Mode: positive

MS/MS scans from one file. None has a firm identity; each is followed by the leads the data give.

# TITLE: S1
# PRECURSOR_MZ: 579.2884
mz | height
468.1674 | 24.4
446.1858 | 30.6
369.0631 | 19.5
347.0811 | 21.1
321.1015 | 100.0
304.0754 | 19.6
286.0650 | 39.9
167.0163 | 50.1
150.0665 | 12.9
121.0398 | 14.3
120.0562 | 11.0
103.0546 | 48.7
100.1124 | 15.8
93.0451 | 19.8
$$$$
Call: Low-mass fragments fit 103.0546 C8H7+, 100.1124 C6H14N+, 93.0451 C5H5N2+.

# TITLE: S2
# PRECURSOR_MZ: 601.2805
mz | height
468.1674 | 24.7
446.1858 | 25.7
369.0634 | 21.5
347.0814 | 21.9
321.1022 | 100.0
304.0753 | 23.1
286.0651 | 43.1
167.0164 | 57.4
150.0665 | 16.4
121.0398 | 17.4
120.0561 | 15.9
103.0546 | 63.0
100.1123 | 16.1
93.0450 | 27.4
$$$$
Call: Low-mass fragments fit 103.0546 C8H7+, 100.1123 C6H14N+, 93.0450 C5H5N2+.

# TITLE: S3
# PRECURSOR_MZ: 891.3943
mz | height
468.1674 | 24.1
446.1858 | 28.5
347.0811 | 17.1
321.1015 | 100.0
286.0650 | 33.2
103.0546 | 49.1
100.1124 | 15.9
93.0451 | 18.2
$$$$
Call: Low-mass fragments fit 103.0546 C8H7+, 100.1124 C6H14N+, 93.0451 C5H5N2+.

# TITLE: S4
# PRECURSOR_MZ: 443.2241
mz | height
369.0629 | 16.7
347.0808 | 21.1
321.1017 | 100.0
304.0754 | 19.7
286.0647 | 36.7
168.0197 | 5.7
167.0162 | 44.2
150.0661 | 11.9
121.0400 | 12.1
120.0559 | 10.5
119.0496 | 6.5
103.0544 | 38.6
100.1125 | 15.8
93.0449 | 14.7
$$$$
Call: Low-mass fragments fit 103.0544 C8H7+, 100.1125 C6H14N+, 93.0449 C5H5N2+.

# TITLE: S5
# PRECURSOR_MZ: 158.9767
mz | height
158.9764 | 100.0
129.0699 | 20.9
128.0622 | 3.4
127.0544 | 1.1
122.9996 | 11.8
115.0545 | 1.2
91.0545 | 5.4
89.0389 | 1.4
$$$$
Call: Neutral losses: HCl to 122.9996.

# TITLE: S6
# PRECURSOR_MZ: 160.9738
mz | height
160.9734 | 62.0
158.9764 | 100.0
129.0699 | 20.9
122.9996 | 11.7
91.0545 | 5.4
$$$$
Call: Unknown.

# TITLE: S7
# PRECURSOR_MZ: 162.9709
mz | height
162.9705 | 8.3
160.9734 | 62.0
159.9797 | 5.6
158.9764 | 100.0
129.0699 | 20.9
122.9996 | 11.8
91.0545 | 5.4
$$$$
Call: No confident match or formula.

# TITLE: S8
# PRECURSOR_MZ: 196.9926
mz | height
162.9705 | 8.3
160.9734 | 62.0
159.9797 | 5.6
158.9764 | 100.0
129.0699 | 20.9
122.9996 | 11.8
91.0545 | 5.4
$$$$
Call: Best ion formula, uncertain: C10H7Cl2+. Estimated probability 0.79.
Peak assignments: 158.9764 = C7H5Cl2+ (C3H2 lost); 122.9996 = C7H4Cl+ (C3H3Cl lost); 91.0545 = C7H7+ (C3Cl2 lost)

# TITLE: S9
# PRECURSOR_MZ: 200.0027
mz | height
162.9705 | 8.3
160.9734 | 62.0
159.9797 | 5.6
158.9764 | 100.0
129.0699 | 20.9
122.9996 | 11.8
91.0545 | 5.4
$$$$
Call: Unassigned.

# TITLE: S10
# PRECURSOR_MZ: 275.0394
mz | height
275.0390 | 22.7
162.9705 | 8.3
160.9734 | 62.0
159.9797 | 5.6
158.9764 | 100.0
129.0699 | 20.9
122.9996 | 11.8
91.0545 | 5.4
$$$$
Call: Best ion formula, uncertain: C16H13Cl2+. Estimated probability 0.65.
Peak assignments: 275.0390 = precursor; 158.9764 = C7H5Cl2+ (C9H8 lost); 129.0699 = C10H9+ (C6H4Cl2 lost); 122.9996 = C7H4Cl+ (C9H9Cl lost); 91.0545 = C7H7+ (C9H6Cl2 lost)

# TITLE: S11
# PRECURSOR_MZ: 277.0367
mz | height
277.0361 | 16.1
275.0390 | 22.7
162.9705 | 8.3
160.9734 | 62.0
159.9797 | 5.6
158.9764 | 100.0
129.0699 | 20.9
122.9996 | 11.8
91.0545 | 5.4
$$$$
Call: Likely inorganic or metal-containing ion. Estimated probability 0.80.

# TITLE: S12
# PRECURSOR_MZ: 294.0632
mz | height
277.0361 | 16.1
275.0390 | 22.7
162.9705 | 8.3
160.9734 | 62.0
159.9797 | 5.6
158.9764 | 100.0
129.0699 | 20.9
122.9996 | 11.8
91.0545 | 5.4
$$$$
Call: Neutral losses: NH3 to 277.0361. Low-mass fragments fit 129.0699 C10H9+, 91.0545 C7H7+.

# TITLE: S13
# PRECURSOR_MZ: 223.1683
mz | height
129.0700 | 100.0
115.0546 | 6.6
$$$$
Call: Best ion formula, uncertain: C14H23O2+. This spectrum alone may not be enough to confirm it. Some main peaks are unassigned, so the spectrum may be mixed.

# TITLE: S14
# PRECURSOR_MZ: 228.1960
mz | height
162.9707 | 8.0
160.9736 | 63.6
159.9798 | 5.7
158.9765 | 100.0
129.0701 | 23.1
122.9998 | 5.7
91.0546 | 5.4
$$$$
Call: Best ion formula, uncertain: C13H26NO2+. Some main peaks are unassigned, so the spectrum may be mixed.

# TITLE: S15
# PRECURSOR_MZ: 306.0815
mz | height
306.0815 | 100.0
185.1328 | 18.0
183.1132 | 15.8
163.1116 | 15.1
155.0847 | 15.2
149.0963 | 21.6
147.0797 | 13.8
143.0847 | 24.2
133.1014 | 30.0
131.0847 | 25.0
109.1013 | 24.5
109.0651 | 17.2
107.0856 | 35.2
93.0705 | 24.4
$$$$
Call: Best ion formula, uncertain: C10H13N5NaO5+. This spectrum alone may not be enough to confirm it. Estimated probability 0.58.
Peak assignments: 306.0815 = precursor; 183.1132 = C7H13N5O+•; 163.1116 = C9H13N3+•; 147.0797 = C8H9N3+•; 109.0651 = C7H9O+ (C3H4N5NaO4 lost); 93.0705 = C7H9+
Structure candidates for C10H13N5O5 [M+Na]+, most likely first: Guanosine, Nc1nc2c(ncn2C2OC(CO)C(O)C2O)c(=O)[nH]1: 0.17; other: 0.83

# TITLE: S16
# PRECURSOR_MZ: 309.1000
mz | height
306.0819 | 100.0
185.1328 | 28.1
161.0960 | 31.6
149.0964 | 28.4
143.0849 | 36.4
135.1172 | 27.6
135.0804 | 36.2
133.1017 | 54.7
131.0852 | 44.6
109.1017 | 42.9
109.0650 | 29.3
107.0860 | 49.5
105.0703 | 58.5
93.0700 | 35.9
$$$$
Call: Low-mass fragments fit 135.1172 C10H15+, 133.1017 C10H13+, 131.0852 C10H11+, 109.1017 C8H13+, 107.0860 C8H11+, 105.0703 C8H9+, 93.0700 C7H9+.

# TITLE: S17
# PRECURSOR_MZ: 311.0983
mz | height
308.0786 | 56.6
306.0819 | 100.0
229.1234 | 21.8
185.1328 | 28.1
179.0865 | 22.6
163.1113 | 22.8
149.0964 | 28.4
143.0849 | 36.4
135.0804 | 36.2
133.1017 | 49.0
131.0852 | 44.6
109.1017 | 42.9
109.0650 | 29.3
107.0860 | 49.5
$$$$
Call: Low-mass fragments fit 131.0852 C10H11+, 109.1017 C8H13+, 107.0860 C8H11+.

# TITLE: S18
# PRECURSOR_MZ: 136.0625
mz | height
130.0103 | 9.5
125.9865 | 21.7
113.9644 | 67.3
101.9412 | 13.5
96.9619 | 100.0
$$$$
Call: Best ion formula, uncertain: C5H6N5+. Some main peaks are unassigned, so the spectrum may be mixed.

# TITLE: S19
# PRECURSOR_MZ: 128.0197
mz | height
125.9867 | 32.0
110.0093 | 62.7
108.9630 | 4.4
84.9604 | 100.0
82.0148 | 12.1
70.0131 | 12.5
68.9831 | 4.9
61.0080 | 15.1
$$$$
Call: Neutral losses: H2O to 110.0093, CH2O2 to 82.0148.

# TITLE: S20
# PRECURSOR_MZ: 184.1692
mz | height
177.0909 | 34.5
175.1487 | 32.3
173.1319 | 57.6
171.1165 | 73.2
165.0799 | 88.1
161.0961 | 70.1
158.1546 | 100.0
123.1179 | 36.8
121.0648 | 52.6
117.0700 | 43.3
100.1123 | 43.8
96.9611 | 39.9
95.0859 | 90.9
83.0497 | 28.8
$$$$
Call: Best ion formula, uncertain: C11H22NO+. Some main peaks are unassigned, so the spectrum may be mixed.

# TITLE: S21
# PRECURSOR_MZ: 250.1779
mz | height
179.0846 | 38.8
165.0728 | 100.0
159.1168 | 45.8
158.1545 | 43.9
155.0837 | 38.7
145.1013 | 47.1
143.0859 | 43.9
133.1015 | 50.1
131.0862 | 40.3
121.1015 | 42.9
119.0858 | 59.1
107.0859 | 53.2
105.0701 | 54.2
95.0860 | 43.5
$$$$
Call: Low-mass fragments fit 95.0860 C7H11+.

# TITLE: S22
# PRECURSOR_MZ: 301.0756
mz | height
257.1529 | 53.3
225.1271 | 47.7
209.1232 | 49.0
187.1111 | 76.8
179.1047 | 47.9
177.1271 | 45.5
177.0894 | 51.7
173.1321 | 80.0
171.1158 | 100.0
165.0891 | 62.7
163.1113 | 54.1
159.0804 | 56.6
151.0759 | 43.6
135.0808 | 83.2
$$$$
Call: Unassigned.

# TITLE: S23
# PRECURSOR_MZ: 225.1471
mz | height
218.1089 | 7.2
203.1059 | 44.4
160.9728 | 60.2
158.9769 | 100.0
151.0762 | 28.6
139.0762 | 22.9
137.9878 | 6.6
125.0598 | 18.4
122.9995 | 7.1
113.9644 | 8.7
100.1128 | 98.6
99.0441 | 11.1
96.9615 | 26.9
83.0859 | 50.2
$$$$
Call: Low-mass fragments fit 100.1128 C6H14N+, 83.0859 C6H11+.

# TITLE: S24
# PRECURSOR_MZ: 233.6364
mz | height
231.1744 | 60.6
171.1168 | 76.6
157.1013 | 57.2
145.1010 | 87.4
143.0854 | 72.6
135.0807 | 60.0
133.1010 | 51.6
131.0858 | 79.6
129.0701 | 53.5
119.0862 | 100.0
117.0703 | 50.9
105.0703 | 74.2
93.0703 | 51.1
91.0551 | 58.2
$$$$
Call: No annotation.

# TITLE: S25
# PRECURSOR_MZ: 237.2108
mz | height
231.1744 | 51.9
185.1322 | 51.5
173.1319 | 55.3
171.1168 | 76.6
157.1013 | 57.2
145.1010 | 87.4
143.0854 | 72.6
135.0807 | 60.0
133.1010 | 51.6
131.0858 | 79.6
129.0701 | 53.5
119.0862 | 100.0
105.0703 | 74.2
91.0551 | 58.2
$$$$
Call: No confident match or formula.

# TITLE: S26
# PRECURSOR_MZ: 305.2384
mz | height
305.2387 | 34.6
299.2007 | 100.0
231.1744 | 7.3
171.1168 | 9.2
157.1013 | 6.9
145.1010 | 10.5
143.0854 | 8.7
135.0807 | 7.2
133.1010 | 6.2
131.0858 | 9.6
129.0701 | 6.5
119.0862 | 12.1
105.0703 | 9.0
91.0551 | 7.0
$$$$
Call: Low-mass fragments fit 105.0703 C8H9+, 91.0551 C7H7+.

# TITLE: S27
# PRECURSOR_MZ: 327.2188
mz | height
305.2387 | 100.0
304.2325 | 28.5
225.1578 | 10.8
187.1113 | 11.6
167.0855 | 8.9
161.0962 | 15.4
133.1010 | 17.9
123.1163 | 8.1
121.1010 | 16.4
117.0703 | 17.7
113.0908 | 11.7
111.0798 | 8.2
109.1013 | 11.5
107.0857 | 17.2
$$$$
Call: Best ion formula, uncertain: C18H31O5+. This spectrum alone may not be enough to confirm it. Some main peaks are unassigned, so the spectrum may be mixed.

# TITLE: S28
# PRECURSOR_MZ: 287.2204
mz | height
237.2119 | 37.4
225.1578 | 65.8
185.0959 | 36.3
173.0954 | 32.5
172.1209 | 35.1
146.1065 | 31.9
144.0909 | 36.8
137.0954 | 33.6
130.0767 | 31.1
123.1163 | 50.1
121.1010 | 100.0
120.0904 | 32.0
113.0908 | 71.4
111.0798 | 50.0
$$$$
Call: Unknown.

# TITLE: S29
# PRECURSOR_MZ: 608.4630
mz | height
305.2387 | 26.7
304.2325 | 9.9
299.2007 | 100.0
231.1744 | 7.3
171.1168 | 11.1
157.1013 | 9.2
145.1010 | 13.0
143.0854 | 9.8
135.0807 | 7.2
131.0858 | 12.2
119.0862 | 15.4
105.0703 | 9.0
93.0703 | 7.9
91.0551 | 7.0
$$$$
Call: Low-mass fragments fit 171.1168 C13H15+, 157.1013 C12H13+, 145.1010 C11H13+, 143.0854 C11H11+, 131.0858 C10H11+, 119.0862 C9H11+, 105.0703 C8H9+, 93.0703 C7H9+, 91.0551 C7H7+. Candidate ion formulas, none certain: C32H67NO7P+ (score 0.24, explains 96%).
